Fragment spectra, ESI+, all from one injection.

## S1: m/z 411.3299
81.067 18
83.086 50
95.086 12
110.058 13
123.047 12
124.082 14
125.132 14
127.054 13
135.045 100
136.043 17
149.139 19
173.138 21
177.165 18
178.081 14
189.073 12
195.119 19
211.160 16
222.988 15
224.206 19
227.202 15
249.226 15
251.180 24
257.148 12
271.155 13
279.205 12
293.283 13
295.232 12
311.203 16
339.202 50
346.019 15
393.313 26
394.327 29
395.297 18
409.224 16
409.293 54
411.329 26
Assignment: By mass alone: 149.139 C5H17N4O+, 127.054 C10H7+, 125.132 C9H17+, 95.086 C7H11+, 83.086 C6H11+. Retention 7.3 min.

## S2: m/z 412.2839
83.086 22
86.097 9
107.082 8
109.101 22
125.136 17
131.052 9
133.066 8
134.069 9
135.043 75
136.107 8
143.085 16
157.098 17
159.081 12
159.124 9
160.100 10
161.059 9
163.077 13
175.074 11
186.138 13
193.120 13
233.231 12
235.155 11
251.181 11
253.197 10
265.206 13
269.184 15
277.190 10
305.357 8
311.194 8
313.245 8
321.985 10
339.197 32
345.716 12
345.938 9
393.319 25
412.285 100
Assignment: [M+H]+ of C26H37NO3; a weak lead is Brachystamide b, CC(C)CNC(=O)C=CC=CCCCCCCCCC=Cc1ccc2c(c1)OCO2 or something close to it. Retention 7.3 min.

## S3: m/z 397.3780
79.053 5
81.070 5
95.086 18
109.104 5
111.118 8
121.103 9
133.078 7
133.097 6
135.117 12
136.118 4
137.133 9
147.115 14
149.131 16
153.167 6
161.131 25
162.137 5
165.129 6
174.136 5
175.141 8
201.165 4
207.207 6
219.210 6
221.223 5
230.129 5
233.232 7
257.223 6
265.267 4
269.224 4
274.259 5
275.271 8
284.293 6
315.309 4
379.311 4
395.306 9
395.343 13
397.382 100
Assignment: By mass alone: 161.131 C12H17+, 137.133 C10H17+, 135.117 C10H15+, 111.118 C8H15+, 95.086 C7H11+, 81.070 C6H9+, 79.053 C6H7+. Retention 8.3 min.

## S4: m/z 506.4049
133.086 3
177.111 2
301.122 2
311.294 100 C20H39O2+
312.300 15
313.299 3
320.896 2
461.381 4 C26H53O6+
491.429 12
503.279 3
Assignment: Likely formula C27H52O7 ([M+NH4]+, ion C27H56NO7+). (p = 0.75). Retention 8.5 min.
Candidates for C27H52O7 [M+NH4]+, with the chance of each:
  CCCCCCCCCCCCCCCCCC(=O)OCCOCCOCCOCCC(=O)O 0.22
  CCCCCCCCCCCCCCCCCC(=O)OCCOCCOCCOCCOC=O (in silico) 0.03
  other 0.75

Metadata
Sample origin: Homo sapiens
Instrument: maXis impact HD
Run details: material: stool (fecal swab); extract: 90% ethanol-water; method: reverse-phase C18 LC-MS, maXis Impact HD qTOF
Title: American Gut Phase 1 - Metabolomics
